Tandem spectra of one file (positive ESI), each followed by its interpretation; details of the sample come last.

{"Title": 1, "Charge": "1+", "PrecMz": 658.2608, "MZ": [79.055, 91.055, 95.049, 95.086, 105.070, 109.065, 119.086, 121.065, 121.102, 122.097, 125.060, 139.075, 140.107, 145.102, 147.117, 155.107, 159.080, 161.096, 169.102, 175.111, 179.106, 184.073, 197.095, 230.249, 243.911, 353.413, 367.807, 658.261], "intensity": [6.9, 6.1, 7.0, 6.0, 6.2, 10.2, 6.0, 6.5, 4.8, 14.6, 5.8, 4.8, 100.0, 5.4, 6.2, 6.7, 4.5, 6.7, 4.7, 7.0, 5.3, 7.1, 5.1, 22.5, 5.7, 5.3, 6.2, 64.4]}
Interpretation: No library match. Ranked ion formulas (unconfirmed): C32H40N3O12+ (84% of fragment height). By mass alone: 147.117 C11H15+, 140.107 C8H14NO+, 122.097 C8H12N+, 121.065 C8H9O+, 109.065 C7H9O+, 105.070 C8H9+, 95.049 C6H7O+, 79.055 C6H7+. Elutes at 528 s.

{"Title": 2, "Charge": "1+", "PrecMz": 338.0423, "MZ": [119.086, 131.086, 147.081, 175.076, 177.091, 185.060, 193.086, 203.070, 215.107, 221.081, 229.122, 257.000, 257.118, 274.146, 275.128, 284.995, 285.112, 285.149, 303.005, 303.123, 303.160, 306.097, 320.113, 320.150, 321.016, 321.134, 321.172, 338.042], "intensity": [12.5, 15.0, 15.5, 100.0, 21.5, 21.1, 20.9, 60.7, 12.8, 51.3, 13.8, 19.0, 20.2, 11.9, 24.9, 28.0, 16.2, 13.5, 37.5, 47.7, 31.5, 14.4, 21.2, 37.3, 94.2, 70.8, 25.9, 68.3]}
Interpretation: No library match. Formula: undetermined. Neutral losses: NH3 to 321.016, H2O + NH3 to 303.005. By mass alone: 131.086 C10H11+, 119.086 C9H11+. Elutes at 277 s.

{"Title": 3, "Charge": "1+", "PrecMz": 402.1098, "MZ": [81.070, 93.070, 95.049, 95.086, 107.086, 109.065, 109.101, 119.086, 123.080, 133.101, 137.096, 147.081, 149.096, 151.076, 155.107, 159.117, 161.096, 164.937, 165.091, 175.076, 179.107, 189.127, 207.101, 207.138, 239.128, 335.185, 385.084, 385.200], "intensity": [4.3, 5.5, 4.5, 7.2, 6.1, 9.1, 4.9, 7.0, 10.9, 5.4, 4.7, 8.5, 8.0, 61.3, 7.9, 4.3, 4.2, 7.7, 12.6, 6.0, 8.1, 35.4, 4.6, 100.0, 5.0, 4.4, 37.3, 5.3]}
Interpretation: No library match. Ranked ion formulas (unconfirmed): C17H21N3NaO5S+ (93% of fragment height); C18H29BrNO2S+ (94% of fragment height). Neutral losses: NH3 to 385.084. By mass alone: 165.091 C10H13O2+, 155.107 C9H15O2+, 151.076 C9H11O2+, 149.096 C10H13O+, 123.080 C8H11O+, 119.086 C9H11+, 109.065 C7H9O+, 95.086 C7H11+. Elutes at 508 s.

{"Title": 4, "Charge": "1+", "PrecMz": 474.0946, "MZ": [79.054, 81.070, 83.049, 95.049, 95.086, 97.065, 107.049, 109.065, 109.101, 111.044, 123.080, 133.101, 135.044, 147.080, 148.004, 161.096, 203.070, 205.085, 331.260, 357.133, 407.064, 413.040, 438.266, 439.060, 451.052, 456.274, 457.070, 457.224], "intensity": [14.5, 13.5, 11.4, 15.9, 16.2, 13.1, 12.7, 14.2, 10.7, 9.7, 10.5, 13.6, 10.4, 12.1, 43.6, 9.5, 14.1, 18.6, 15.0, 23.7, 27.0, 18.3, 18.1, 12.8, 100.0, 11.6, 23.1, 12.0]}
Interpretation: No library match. Formula: undetermined. By mass alone: 133.101 C10H13+, 109.065 C7H9O+, 107.049 C7H7O+, 97.065 C6H9O+, 95.086 C7H11+, 95.049 C6H7O+, 81.070 C6H9+, 79.054 C6H7+. Elutes at 495 s.

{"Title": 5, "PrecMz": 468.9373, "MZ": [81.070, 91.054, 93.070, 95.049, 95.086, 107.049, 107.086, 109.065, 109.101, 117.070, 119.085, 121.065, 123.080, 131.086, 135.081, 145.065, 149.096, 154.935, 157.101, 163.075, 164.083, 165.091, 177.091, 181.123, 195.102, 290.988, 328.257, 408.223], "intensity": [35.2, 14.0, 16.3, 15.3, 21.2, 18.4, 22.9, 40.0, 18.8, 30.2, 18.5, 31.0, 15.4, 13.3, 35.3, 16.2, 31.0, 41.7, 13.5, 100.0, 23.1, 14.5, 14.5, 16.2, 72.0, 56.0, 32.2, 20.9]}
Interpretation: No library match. Formula: undetermined. By mass alone: 149.096 C10H13O+, 135.081 C9H11O+, 121.065 C8H9O+, 117.070 C9H9+, 109.065 C7H9O+, 107.086 C8H11+, 95.086 C7H11+, 81.070 C6H9+. Elutes at 513 s.

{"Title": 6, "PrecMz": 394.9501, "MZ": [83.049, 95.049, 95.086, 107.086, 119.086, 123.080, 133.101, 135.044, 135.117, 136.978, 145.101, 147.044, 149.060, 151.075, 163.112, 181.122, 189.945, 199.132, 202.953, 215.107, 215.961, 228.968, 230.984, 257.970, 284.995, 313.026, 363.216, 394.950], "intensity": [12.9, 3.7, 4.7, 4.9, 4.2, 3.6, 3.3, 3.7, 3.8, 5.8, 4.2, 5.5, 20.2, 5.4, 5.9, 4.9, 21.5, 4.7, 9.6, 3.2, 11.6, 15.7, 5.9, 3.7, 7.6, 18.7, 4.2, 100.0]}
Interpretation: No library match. Formula: undetermined. By mass alone: 163.112 C11H15O+, 145.101 C11H13+, 135.117 C10H15+, 119.086 C9H11+, 107.086 C8H11+, 95.086 C7H11+, 95.049 C6H7O+, 83.049 C5H7O+. Elutes at 531 s.

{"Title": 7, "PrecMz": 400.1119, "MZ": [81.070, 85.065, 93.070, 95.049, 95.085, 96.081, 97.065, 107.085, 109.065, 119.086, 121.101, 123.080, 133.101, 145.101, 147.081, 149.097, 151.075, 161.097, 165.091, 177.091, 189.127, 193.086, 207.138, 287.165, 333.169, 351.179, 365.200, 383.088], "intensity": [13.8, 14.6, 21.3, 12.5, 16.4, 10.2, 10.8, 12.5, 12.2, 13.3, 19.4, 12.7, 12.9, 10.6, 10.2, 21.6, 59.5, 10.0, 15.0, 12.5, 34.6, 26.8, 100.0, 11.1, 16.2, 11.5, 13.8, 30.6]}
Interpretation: Fragments: 207.138 C13H19O2+, 193.086 C11H13O3+, 189.127 C13H17O+, 151.075 C9H11O2+. Tentative composition C18H27BrNO4+. Estimated probability 0.54. Elutes at 509 s.

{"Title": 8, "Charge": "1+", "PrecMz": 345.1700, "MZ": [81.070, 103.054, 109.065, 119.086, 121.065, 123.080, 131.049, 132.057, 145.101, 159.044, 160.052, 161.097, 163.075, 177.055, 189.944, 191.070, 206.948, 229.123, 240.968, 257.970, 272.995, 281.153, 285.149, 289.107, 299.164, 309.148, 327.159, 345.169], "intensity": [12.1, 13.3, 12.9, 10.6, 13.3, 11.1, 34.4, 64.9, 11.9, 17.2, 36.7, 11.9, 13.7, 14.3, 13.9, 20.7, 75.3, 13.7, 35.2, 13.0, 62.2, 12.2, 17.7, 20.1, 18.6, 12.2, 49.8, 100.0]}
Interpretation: Assigned ions: 327.159 C20H23O4+, 289.107 C16H17O5+, 191.070 C11H11O3+, 131.049 C9H7O+. The ion is C20H25O5+. Estimated probability 1.00. Elutes at 442 s.

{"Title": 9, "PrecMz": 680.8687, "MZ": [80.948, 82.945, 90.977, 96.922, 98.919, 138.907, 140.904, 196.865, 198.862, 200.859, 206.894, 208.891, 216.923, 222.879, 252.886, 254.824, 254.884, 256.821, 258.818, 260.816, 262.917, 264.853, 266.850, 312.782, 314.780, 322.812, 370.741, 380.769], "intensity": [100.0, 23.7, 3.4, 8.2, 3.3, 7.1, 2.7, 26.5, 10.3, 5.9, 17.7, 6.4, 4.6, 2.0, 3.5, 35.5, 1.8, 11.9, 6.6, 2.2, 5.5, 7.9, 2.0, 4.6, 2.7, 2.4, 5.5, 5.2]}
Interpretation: Reads as inorganic or metal-containing ion. Estimated probability 0.80. Elutes at 38 s.

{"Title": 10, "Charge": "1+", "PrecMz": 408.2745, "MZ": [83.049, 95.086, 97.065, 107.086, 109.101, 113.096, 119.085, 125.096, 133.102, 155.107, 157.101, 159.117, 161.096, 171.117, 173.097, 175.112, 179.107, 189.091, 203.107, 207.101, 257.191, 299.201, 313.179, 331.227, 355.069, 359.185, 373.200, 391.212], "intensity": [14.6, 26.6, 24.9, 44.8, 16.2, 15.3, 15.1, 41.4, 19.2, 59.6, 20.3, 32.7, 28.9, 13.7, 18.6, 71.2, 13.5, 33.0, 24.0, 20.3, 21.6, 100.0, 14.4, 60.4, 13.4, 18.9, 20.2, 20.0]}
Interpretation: Assigned ions: 331.227 C21H31O3+, 299.201 C20H27O2+, 175.112 C12H15O+, 155.107 C9H15O2+, 125.096 C8H13O+, 107.086 C8H11+. Tentative composition C23H38NO5+. Estimated probability 0.88. Elutes at 575 s.

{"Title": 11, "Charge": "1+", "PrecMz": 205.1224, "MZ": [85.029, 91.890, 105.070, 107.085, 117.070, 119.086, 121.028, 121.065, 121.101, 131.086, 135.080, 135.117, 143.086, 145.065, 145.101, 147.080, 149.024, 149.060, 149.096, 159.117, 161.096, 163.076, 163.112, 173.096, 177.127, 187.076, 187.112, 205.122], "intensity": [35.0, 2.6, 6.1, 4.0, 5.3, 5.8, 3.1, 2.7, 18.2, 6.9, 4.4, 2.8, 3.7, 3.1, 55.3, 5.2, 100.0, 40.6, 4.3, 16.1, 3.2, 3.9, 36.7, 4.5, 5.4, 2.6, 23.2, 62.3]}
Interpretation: Assigned ions: 163.112 C11H15O+, 149.060 C9H9O2+, 145.101 C11H13+, 85.029 C4H5O2+. The ion is C13H17O2+. Estimated probability 1.00. Elutes at 474 s.

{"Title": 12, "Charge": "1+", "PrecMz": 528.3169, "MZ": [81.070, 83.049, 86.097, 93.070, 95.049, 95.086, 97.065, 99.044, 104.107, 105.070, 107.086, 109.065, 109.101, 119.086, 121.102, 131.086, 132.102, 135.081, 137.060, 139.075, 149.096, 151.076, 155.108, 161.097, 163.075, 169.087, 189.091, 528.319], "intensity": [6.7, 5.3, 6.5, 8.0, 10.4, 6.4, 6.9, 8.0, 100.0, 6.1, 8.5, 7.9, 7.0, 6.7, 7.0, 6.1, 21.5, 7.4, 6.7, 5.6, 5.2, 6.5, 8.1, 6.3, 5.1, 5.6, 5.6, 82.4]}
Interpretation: Fragments: 132.102 C6H14NO2+, 107.086 C8H11+, 104.107 C5H14NO+, 95.049 C6H7O+. Tentative composition C27H46NO9+. Estimated probability 0.57. Elutes at 477 s.

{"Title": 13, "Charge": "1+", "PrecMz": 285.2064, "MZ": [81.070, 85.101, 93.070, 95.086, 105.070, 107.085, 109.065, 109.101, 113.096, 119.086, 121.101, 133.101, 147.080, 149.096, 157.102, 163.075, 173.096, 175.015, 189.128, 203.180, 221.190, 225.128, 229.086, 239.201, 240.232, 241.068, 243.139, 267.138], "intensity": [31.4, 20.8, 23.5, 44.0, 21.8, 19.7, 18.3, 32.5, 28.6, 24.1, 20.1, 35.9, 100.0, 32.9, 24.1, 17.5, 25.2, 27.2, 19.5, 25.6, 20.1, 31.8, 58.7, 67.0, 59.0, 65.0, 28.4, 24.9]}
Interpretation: Assigned ions: 239.201 C15H27O2+, 147.080 C10H11O+, 133.101 C10H13+, 95.086 C7H11+. C16H29O4+; most likely C16H28O4 as [M+H]+. No structure assigned. Estimated probability 0.82. Elutes at 586 s.

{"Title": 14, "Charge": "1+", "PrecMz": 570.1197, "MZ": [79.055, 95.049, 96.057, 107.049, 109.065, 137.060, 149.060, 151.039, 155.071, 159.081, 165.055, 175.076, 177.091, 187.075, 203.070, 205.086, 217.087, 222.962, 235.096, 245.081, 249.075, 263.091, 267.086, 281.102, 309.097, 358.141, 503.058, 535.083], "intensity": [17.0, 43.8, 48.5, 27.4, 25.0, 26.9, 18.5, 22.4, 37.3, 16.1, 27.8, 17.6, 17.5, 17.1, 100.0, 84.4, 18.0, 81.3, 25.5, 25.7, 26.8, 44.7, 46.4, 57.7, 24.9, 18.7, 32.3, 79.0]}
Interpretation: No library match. Ranked ion formulas (unconfirmed): C18H30NNaO16P+ (100% of fragment height). Neutral losses: H2O + NH3 to 535.083. By mass alone: 155.071 C8H11O3+, 137.060 C8H9O2+, 109.065 C7H9O+, 107.049 C7H7O+, 95.049 C6H7O+, 79.055 C6H7+. Elutes at 384 s.

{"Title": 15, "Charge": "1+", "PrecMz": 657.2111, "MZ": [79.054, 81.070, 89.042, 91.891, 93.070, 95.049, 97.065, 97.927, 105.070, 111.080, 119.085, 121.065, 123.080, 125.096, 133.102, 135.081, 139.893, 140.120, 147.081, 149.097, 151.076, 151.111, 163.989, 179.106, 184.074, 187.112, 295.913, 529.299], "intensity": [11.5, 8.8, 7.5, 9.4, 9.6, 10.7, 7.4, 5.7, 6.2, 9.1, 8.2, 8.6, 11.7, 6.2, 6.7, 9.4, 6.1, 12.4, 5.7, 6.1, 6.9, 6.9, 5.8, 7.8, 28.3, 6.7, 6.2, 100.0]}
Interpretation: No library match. Formula: undetermined. By mass alone: 135.081 C9H11O+, 123.080 C8H11O+, 121.065 C8H9O+, 111.080 C7H11O+, 95.049 C6H7O+, 93.070 C7H9+, 81.070 C6H9+, 79.054 C6H7+. Elutes at 569 s.

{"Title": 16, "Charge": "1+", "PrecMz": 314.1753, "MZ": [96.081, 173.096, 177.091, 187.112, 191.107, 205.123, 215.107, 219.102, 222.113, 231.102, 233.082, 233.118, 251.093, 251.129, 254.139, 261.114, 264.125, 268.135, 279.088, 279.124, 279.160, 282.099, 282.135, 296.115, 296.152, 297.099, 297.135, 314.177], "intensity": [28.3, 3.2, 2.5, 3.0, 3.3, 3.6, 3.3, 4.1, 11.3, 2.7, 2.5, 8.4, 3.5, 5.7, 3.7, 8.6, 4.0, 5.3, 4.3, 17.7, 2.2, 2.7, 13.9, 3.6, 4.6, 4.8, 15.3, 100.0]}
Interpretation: Assigned ions: 233.118 C14H17O3+, 222.113 C12H16NO3+, 96.081 C6H10N+. Tentative composition C19H24NO3+. Elutes at 252 s.

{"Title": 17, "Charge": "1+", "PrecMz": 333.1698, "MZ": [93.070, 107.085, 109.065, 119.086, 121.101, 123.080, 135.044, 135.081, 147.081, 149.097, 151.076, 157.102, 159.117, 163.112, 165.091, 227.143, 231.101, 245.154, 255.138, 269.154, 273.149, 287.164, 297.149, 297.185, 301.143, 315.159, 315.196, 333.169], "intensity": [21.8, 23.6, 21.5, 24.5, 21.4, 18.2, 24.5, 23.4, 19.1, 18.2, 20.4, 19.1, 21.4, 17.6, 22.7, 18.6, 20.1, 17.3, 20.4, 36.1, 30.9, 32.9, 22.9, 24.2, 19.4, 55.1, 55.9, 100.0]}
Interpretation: Fragments: 315.159 C19H23O4+, 287.164 C18H23O3+, 273.149 C17H21O3+, 269.154 C18H21O2+, 135.044 C8H7O2+, 119.086 C9H11+. The ion is C19H25O5+. Estimated probability 0.99. Elutes at 479 s.

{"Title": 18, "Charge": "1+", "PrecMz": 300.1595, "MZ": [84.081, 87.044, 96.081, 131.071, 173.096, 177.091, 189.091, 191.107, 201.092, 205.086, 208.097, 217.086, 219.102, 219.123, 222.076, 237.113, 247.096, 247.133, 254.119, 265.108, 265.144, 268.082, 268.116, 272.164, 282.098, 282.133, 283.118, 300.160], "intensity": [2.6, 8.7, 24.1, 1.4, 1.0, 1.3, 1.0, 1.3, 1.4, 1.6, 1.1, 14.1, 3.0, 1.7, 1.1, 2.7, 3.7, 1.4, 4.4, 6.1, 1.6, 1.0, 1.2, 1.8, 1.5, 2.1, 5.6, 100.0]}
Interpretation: Fragments: 217.086 C13H13O3+, 96.081 C6H10N+. Tentative composition C18H22NO3+. Estimated probability 0.82. Elutes at 216 s.

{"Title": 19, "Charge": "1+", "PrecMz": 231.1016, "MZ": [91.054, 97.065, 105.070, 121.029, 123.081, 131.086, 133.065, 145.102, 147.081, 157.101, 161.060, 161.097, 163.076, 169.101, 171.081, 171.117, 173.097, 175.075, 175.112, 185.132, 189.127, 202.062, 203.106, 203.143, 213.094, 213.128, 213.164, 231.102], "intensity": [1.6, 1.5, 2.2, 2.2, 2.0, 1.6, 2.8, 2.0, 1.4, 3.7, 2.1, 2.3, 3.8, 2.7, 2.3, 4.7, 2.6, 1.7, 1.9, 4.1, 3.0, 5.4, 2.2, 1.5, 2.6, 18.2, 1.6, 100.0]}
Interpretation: Main product ions: 169.101 C13H13+, 163.076 C10H11O2+, 157.101 C12H13+, 133.065 C9H9O+. The ion is C14H15O3+. Estimated probability 0.99. Elutes at 543 s.

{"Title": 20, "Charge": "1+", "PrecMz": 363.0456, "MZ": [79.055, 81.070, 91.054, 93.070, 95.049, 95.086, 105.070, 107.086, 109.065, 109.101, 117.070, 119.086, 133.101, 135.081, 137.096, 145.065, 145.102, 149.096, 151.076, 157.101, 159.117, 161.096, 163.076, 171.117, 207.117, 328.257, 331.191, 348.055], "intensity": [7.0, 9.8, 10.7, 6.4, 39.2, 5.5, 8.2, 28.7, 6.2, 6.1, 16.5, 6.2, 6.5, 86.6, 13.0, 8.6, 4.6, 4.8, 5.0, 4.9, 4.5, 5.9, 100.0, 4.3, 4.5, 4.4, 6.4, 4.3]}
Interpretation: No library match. Ranked ion formulas (unconfirmed): C15H16BrN4O2+ (97% of fragment height); C18H16ClO4S+ (97% of fragment height). By mass alone: 137.096 C9H13O+, 135.081 C9H11O+, 117.070 C9H9+, 107.086 C8H11+, 105.070 C8H9+, 95.049 C6H7O+, 91.054 C7H7+, 81.070 C6H9+. Elutes at 593 s.

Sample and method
Source given for the study: Ocean Environmental Samples
Mass spectrometer: Q Exactive
Method: Q Exactive LC-MS
Dataset: 220420 PlumesBlooms EnvMetabOrbi
Keywords: Ocean
MassIVE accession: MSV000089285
